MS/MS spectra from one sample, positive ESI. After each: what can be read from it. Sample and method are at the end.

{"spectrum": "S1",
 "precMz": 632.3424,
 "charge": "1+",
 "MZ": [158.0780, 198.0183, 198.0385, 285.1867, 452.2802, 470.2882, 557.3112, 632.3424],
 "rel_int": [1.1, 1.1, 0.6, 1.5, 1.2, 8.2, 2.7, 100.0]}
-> Best ion formula, uncertain: C32H51NNaO10+. Observed at 6.9 min. Collision energy 30.
Peak formulas, by exact mass: 198.0385 C6H9NNaO5+; 470.2882 C26H41NNaO5+; 632.3424 precursor

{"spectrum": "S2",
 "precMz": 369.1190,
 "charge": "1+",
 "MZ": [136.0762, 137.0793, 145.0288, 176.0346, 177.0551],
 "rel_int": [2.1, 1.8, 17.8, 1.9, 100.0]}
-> Likely 3-O-Feruloylquinic acid, COc1cc(C=CC(=O)OC2CC(O)(C(=O)O)CC(O)C2O)ccc1O or a close isomer (C17H20O9, [M+H]+). Observed at 6.9 min. Collision energy 30.
Peak formulas, by exact mass: 145.0288 C9H5O2+; 177.0551 C10H9O3+
Ranked candidates for C17H20O9 [M+H]+: 3-O-Feruloylquinic acid, COc1cc(C=CC(=O)OC2CC(O)(C(=O)O)CC(O)C2O)ccc1O 0.21; none of these 0.79

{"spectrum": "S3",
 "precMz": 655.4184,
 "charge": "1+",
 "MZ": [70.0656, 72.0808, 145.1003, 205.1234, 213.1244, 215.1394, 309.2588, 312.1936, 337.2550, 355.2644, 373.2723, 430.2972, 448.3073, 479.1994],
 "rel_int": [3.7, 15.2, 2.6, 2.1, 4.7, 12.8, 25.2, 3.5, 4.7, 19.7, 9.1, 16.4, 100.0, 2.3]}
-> Ranked ion formulas (unconfirmed): C34H59N2O10+ (score 0.67, explains 75%). Assuming C34H59N2O10+: main product ions: 448.3073 C26H42NO5+, 430.2972 C26H40NO4+, 355.2644 C24H35O2+, 309.2588 C23H33+, 215.1394 C10H19N2O3+, 213.1244 C10H17N2O3+, 72.0808 C4H10N+. Observed at 6.9 min. Collision energy 30.

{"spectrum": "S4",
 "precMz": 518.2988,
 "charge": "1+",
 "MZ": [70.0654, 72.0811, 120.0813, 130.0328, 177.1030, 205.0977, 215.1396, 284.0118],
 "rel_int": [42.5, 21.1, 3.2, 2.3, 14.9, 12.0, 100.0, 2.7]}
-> Best ion formula, uncertain: C26H40N5O6+. Observed at 6.9 min. Collision energy 30.
Peak formulas, by exact mass: 70.0654 C4H8N+; 72.0811 C4H10N+; 177.1030 C10H13N2O+; 205.0977 C11H13N2O2+; 215.1396 C10H19N2O3+

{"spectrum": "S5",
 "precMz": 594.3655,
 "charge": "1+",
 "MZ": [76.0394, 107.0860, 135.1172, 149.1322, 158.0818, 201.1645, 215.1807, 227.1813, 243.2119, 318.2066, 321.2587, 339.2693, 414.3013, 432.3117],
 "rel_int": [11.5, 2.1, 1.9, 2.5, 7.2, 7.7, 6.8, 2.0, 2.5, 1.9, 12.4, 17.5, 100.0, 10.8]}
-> Best ion formula, uncertain: C32H52NO9+. Observed at 6.9 min. Collision energy 30.
Peak formulas, by exact mass: 76.0394 C2H6NO2+; 158.0818 C7H12NO3+; 201.1645 C15H21+; 215.1807 C16H23+; 321.2587 C24H33+; 339.2693 C24H35O+; 414.3013 C26H40NO3+; 432.3117 C26H42NO4+

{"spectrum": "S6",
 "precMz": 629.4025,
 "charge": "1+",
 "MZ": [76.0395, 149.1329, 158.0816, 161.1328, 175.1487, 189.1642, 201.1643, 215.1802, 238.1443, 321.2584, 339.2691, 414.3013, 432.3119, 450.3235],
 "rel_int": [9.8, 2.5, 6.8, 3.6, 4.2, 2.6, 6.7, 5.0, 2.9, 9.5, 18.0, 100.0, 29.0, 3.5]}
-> Ion C32H57N2O10+, likely [M+NH4]+ of C32H53NO10; structure open. Observed at 7.0 min. Collision energy 30.

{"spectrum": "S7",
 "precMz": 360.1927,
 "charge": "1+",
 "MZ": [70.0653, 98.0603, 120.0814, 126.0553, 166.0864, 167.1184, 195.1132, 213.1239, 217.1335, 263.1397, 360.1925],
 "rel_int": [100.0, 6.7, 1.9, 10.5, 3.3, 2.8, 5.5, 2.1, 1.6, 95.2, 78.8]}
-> [M+H]+ of C19H25N3O4; a weak lead is Pro-Pro-Phe, O=C(O)C(Cc1ccccc1)NC(=O)C1CCCN1C(=O)C1CCCN1 or something close to it. Class: Polypeptides. Observed at 7.0 min. Collision energy 30.
Peak formulas, by exact mass: 70.0653 C4H8N+; 98.0603 C5H8NO+; 126.0553 C6H8NO2+; 195.1132 C10H15N2O2+; 263.1397 C14H19N2O3+; 360.1925 precursor
Ranked candidates for C19H25N3O4 [M+H]+: Pro-Pro-Phe, O=C(O)C(Cc1ccccc1)NC(=O)C1CCCN1C(=O)C1CCCN1 0.57; Pro-Phe-Pro, O=C(NC(Cc1ccccc1)C(=O)N1CCCC1C(=O)O)C1CCCN1 0.04; none of these 0.39

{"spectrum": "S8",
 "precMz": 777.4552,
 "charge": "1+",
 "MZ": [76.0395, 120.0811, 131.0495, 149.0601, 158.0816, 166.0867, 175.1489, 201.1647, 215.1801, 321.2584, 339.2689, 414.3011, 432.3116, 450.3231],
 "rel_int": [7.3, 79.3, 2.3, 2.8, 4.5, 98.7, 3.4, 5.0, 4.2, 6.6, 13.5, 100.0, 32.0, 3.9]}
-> Fragments with one fitting formula: 166.0867 C9H12NO2+, 120.0811 C8H10N+, 76.0395 C2H6NO2+. Possible markers: 120.0811 (phenylalanine immonium). Observed at 7.0 min. Collision energy 30.

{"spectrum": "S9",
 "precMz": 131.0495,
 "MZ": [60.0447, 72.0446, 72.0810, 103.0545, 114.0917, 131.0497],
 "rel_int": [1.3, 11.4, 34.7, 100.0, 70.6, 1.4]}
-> Ion formula C9H7O+; adduct and structure open. A better scan would help confirm this. Much of the strong signal is not assigned to this ion. The spectrum may be mixed. Observed at 7.0 min. Collision energy 30.

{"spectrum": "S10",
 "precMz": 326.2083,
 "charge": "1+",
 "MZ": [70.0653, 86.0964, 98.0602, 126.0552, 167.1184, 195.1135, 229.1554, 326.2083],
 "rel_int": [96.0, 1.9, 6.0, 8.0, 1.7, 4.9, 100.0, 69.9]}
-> [M+H]+ of C16H27N3O4; a weak lead is Pro-Pro-Ile, CCC(C)C(NC(=O)C1CCCN1C(=O)C1CCCN1)C(=O)O or something close to it. Class: Polypeptides. Observed at 7.0 min. Collision energy 30.
Peak formulas, by exact mass: 70.0653 C4H8N+; 98.0602 C5H8NO+; 126.0552 C6H8NO2+; 195.1135 C10H15N2O2+; 229.1554 C11H21N2O3+; 326.2083 precursor
Ranked candidates for C16H27N3O4 [M+H]+: Pro-Pro-Ile, CCC(C)C(NC(=O)C1CCCN1C(=O)C1CCCN1)C(=O)O 0.10; Pro-Pro-Leu, CC(C)CC(NC(=O)C1CCCN1C(=O)C1CCCN1)C(=O)O 0.08; none of these 0.82

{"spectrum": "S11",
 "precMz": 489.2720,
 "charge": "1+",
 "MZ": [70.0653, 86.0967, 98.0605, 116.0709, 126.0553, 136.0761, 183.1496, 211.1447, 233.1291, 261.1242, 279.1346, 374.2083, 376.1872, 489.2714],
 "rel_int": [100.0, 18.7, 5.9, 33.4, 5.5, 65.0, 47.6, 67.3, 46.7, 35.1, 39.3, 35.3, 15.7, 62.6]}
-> [M+H]+ of C25H36N4O6; a weak lead is CC(C)CC(N)C(=O)N1CCCC1C(=O)NC(Cc1ccc(O)cc1)C(=O)N1CCCC1C(=O)O or something close to it. Class: Polypeptides. Observed at 7.0 min. Collision energy 30.
Peak formulas, by exact mass: 70.0653 C4H8N+; 86.0967 C5H12N+; 98.0605 C5H8NO+; 116.0709 C5H10NO2+; 126.0553 C6H8NO2+; 136.0761 C8H10NO+; 183.1496 C10H19N2O+; 211.1447 C11H19N2O2+; 233.1291 C13H17N2O2+; 261.1242 C14H17N2O3+; 279.1346 C14H19N2O4+; 374.2083 C20H28N3O4+; 376.1872 C19H26N3O5+; 489.2714 precursor
Ranked candidates for C25H36N4O6 [M+H]+: CC(C)CC(N)C(=O)N1CCCC1C(=O)NC(Cc1ccc(O)cc1)C(=O)N1CCCC1C(=O)O 0.67; CCC(C)C(N)C(=O)N1CCCC1C(=O)NC(Cc1ccc(O)cc1)C(=O)N1CCCC1C(=O)O (in silico) 0.04; none of these 0.29

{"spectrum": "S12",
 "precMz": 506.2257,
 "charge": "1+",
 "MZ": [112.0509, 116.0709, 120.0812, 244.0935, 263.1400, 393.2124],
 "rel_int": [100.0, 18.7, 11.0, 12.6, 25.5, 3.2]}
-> Ranked ion formulas (unconfirmed): C23H32N5O8+ (score 0.51, explains 94%). Top candidate: [M+H]+ of C23H31N5O8. Assuming C23H32N5O8+: fragment formulas: 263.1400 C14H19N2O3+, 244.0935 C9H14N3O5+, 120.0812 C8H10N+, 116.0709 C5H10NO2+, 112.0509 C4H6N3O+. Observed at 7.0 min. Collision energy 30.

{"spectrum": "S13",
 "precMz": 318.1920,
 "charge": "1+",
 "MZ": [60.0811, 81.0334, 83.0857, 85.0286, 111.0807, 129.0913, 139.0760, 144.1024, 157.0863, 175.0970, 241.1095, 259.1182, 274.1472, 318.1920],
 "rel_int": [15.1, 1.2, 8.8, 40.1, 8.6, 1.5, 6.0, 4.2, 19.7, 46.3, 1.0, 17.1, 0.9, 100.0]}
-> A weak lead: CAR 8:1;O2, C15H27NO6, [M+H]+. Observed at 7.1 min. Collision energy 30.
Peak formulas, by exact mass: 60.0811 C3H10N+; 83.0857 C6H11+; 85.0286 C4H5O2+; 111.0807 C7H11O+; 139.0760 C8H11O2+; 144.1024 C7H14NO2+; 157.0863 C8H13O3+; 175.0970 C8H15O4+; 259.1182 C12H19O6+; 318.1920 precursor

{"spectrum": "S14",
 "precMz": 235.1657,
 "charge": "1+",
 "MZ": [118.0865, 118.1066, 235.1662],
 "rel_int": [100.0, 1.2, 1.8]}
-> Best ion formula, uncertain: C10H23N2O4+. Observed at 7.3 min. Collision energy 30.
Peak formulas, by exact mass: 118.0865 C5H12NO2+; 235.1662 precursor

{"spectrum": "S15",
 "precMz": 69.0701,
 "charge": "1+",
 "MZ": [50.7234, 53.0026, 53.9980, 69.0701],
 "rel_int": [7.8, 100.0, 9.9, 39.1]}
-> Ion formula C5H9+; adduct and structure open. This ion alone may not settle the call. Observed at 7.3 min. Collision energy 30.

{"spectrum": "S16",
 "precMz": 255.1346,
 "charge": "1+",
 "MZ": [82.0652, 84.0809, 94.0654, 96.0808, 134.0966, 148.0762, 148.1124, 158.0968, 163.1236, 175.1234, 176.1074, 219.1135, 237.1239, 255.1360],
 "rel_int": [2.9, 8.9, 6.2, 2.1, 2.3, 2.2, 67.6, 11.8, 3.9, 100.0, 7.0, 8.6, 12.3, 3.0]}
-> Likely pyrraline, NC(CCCCn1c(C=O)ccc1CO)C(=O)O (C12H18N2O4, [M+H]+). Class: Carboxylic acids and derivatives. Observed at 7.4 min. Collision energy 30.
Peak formulas, by exact mass: 84.0809 C5H10N+; 94.0654 C6H8N+; 148.1124 C10H14N+; 158.0968 C11H12N+; 175.1234 C11H15N2+; 176.1074 C11H14NO+; 219.1135 C12H15N2O2+; 237.1239 C12H17N2O3+; 255.1360 precursor
Ranked candidates for C12H18N2O4 [M+H]+: pyrraline, NC(CCCCn1c(C=O)ccc1CO)C(=O)O 0.70; NC(CCCCc1cc(CO)[nH]c1C=O)C(=O)O 0.04; none of these 0.26

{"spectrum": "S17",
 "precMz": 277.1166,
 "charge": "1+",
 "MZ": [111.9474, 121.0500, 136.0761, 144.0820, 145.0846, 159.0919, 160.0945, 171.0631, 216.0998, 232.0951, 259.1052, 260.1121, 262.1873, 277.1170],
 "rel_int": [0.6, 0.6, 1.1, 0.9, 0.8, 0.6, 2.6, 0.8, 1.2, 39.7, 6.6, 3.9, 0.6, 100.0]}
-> [M+Na]+ of C12H18N2O4; a weak lead is pyrraline, NC(CCCCn1c(C=O)ccc1CO)C(=O)O or something close to it. Observed at 7.4 min. Collision energy 30.
Peak formulas, by exact mass: 232.0951 C11H15NNaO3+; 259.1052 C12H16N2NaO3+; 277.1170 precursor
Ranked candidates for C12H18N2O4 [M+Na]+: pyrraline, NC(CCCCn1c(C=O)ccc1CO)C(=O)O 0.21; Furosine, NC(CCCCNCC(=O)c1ccco1)C(=O)O 0.12; Pyridosine, Cc1cc(=O)c(O)cn1CCCCC(N)C(=O)O 0.07; none of these 0.60

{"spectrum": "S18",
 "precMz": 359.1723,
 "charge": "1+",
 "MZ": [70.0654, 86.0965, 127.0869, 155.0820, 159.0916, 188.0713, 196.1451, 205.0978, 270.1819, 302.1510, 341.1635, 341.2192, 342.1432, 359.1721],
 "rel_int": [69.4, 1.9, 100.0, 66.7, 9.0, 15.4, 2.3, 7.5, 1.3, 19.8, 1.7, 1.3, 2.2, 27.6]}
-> Likely NCC(=O)N1CCCC1C(=O)NC(Cc1c[nH]c2ccccc12)C(=O)O or a close isomer (C18H22N4O4, [M+H]+). Class: Carboxylic acids and derivatives. Observed at 7.5 min. Collision energy 30.
Peak formulas, by exact mass: 70.0654 C4H8N+; 127.0869 C6H11N2O+; 155.0820 C7H11N2O2+; 159.0916 C10H11N2+; 188.0713 C11H10NO2+; 205.0978 C11H13N2O2+; 302.1510 C16H20N3O3+; 359.1721 precursor
Ranked candidates for C18H22N4O4 [M+H]+: NCC(=O)N1CCCC1C(=O)NC(Cc1c[nH]c2ccccc12)C(=O)O 0.73; none of these 0.27

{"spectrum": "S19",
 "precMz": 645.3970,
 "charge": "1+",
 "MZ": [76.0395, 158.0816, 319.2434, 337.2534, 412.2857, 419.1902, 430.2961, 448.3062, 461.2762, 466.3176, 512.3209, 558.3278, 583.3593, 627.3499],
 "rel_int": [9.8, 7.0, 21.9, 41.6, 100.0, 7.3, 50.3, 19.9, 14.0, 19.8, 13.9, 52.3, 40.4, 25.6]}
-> Ion C32H57N2O11+, likely [M+NH4]+ of C32H53NO11; structure open. Observed at 7.5 min. Collision energy 30.
Peak formulas, by exact mass: 76.0395 C2H6NO2+; 158.0816 C7H12NO3+; 319.2434 C24H31+; 337.2534 C24H33O+; 448.3062 C26H42NO5+; 461.2762 C23H41O9+; 466.3176 C26H44NO6+; 558.3278 C28H48NO10+; 583.3593 C30H51N2O9+
Ranked candidates for C32H53NO11 [M+NH4]+: CC(CCC(=O)NCC(=O)O)C1CCC2C3C(O)CC4CC(OC5OC(CO)C(O)C(O)C5O)CCC4(C)C3CC(O)C12C (in silico) 0.14; none of these 0.86

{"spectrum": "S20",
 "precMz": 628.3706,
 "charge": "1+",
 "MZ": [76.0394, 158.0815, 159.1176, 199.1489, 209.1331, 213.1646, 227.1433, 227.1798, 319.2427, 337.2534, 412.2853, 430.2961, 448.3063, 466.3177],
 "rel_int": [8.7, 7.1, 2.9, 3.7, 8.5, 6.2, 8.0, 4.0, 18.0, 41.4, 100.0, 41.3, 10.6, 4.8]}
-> Ion C32H54NO11+, likely [M+H]+ of C32H53NO11; structure open. Class: Steroids and steroid derivatives. Observed at 7.5 min. Collision energy 30.
Peak formulas, by exact mass: 76.0394 C2H6NO2+; 158.0815 C7H12NO3+; 209.1331 C16H17+; 213.1646 C16H21+; 227.1433 C16H19O+; 319.2427 C24H31+; 337.2534 C24H33O+; 430.2961 C26H40NO4+; 448.3063 C26H42NO5+; 466.3177 C26H44NO6+
Ranked candidates for C32H53NO11 [M+H]+: CC(CCC(=O)NCC(=O)O)C1CCC2C3C(O)CC4CC(OC5OC(CO)C(O)C(O)C5O)CCC4(C)C3CC(O)C12C (in silico) 0.08; CC(CCC(=O)NCC(=O)O)C1CCC2C3C(O)CC4CC(O)CCC4(C)C3CC(OC3OC(CO)C(O)C(O)C3O)C12C (in silico) 0.03; none of these 0.89

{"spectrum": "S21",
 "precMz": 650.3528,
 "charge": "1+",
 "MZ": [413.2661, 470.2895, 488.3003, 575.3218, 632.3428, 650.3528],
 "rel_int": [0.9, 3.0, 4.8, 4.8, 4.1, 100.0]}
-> Ion C32H53NNaO11+, likely [M+Na]+ of C32H53NO11; structure open. Class: Steroids and steroid derivatives. Observed at 7.5 min. Collision energy 30.
Peak formulas, by exact mass: 413.2661 C24H38NaO4+; 470.2895 C26H41NNaO5+; 488.3003 C26H43NNaO6+; 632.3428 C32H51NNaO10+; 650.3528 precursor
Ranked candidates for C32H53NO11 [M+Na]+: CC(CCC(=O)NCC(=O)O)C1CCC2C3C(O)CC4CC(OC5OC(CO)C(O)C(O)C5O)CCC4(C)C3CC(O)C12C (in silico) 0.10; none of these 0.90

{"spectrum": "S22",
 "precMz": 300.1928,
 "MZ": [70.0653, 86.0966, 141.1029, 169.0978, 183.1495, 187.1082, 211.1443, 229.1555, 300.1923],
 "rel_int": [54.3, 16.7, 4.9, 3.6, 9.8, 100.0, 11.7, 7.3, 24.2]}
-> Ion C14H26N3O4+, likely [M+H]+ of C14H25N3O4; structure open. Observed at 7.6 min. Collision energy 30.
Peak formulas, by exact mass: 70.0653 C4H8N+; 86.0966 C5H12N+; 141.1029 C7H13N2O+; 183.1495 C10H19N2O+; 187.1082 C8H15N2O3+; 211.1443 C11H19N2O2+; 229.1555 C11H21N2O3+; 300.1923 precursor
Ranked candidates for C14H25N3O4 [M+H]+: Ile-Pro-Ala, CCC(C)C(N)C(=O)N1CCCC1C(=O)NC(C)C(=O)O 0.16; Leu-Pro-Ala, CC(C)CC(N)C(=O)N1CCCC1C(=O)NC(C)C(=O)O 0.11; none of these 0.73

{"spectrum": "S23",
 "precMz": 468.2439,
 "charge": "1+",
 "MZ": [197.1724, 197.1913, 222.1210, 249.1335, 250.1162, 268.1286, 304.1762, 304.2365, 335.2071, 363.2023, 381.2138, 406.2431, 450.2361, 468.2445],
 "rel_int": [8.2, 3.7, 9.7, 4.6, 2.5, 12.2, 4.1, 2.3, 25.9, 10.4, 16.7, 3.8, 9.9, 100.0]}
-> Best ion formula, uncertain: C19H35N5NaO7+. Observed at 7.6 min. Collision energy 30.
Peak formulas, by exact mass: 197.1913 C13H25O+; 304.1762 C14H26NO6+; 304.2365 C16H31N3NaO+; 381.2138 C18H29N4O5+; 406.2431 C18H33N5NaO4+; 468.2445 precursor

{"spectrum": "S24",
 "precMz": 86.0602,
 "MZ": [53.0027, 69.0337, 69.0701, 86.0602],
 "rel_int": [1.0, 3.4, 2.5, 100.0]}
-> Ion formula C4H8NO+; adduct and structure open. Observed at 7.6 min. Collision energy 30.

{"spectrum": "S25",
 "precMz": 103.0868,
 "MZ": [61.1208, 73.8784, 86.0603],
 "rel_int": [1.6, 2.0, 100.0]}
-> Likely Gabamide, NCCCC(N)=O (C4H10N2O, [M+H]+). A better scan would help confirm this. Observed at 7.6 min. Collision energy 30.
Peak formulas, by exact mass: 86.0603 C4H8NO+
Ranked candidates for C4H10N2O [M+H]+: Gabamide, NCCCC(N)=O 0.74; none of these 0.26

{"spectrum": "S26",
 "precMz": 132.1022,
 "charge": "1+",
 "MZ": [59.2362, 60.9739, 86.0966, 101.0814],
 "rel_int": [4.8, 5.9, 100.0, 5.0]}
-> Ion C6H14NO2+, likely [M+H]+ of C6H13NO2; structure open. Class: Carboxylic acids and derivatives. Observed at 7.6 min. Collision energy 30.
Peak formulas, by exact mass: 86.0966 C5H12N+
Ranked candidates for C6H13NO2 [M+H]+: Isoleucine, CCC(C)C(N)C(=O)O 0.27; Leucine, CC(C)CC(N)C(=O)O 0.05; none of these 0.68

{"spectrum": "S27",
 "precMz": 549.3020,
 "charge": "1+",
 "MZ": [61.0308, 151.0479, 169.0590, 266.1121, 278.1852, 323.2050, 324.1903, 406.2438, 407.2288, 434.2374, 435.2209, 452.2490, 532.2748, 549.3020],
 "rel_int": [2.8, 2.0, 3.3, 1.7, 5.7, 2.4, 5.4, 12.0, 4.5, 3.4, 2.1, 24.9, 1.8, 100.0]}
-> Best ion formula, uncertain: C24H42N6NaO7+. Class: Polypeptides. This ion alone may not settle the call. Observed at 7.6 min. Collision energy 30.
Peak formulas, by exact mass: 151.0479 C5H8N2NaO2+; 169.0590 C5H10N2NaO3+; 266.1121 C10H17N3NaO4+; 278.1852 C13H25N3NaO2+; 323.2050 C11H27N6O5+; 324.1903 C14H27N3NaO4+; 406.2438 C18H33N5NaO4+; 434.2374 C19H33N5NaO5+; 452.2490 C19H35N5NaO6+; 532.2748 C24H39N5NaO7+; 549.3020 precursor

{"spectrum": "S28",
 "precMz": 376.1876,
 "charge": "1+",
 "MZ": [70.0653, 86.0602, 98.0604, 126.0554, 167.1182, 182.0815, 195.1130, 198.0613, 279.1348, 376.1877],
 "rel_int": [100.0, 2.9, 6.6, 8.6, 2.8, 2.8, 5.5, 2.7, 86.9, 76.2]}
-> Likely Pro-Pro-Tyr, O=C(O)C(Cc1ccc(O)cc1)NC(=O)C1CCCN1C(=O)C1CCCN1 or a close isomer (C19H25N3O5, [M+H]+). Class: Polypeptides. Observed at 7.7 min. Collision energy 30.
Peak formulas, by exact mass: 70.0653 C4H8N+; 98.0604 C5H8NO+; 126.0554 C6H8NO2+; 195.1130 C10H15N2O2+; 279.1348 C14H19N2O4+; 376.1877 precursor
Ranked candidates for C19H25N3O5 [M+H]+: Pro-Pro-Tyr, O=C(O)C(Cc1ccc(O)cc1)NC(=O)C1CCCN1C(=O)C1CCCN1 0.72; none of these 0.28

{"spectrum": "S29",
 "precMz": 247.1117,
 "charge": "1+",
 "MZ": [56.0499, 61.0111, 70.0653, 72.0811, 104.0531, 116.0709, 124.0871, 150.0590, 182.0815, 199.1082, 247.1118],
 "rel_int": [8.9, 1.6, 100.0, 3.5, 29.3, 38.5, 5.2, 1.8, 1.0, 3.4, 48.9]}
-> Likely Methionylproline, CSCCC(N)C(=O)N1CCCC1C(=O)O or a close isomer (C10H18N2O3S, [M+H]+). Class: Carboxylic acids and derivatives. Observed at 7.7 min. Collision energy 30.
Peak formulas, by exact mass: 56.0499 C3H6N+; 70.0653 C4H8N+; 104.0531 C4H10NS+; 116.0709 C5H10NO2+; 247.1118 precursor
Ranked candidates for C10H18N2O3S [M+H]+: Methionylproline, CSCCC(N)C(=O)N1CCCC1C(=O)O 0.71; Prolyl-Methionine, CSCCC(NC(=O)C1CCCN1)C(=O)O 0.04; none of these 0.25

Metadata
Organism: Homo sapiens
Acquired on: Thermo Q Exactive Plus Orbitrap
Study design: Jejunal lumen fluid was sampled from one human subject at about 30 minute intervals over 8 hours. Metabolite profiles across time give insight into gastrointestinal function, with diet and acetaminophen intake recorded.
Material: jejunum lumen supernatant
Time: time point 11
Method: HILIC, positive mode
Run details: factor: Time point 11
Data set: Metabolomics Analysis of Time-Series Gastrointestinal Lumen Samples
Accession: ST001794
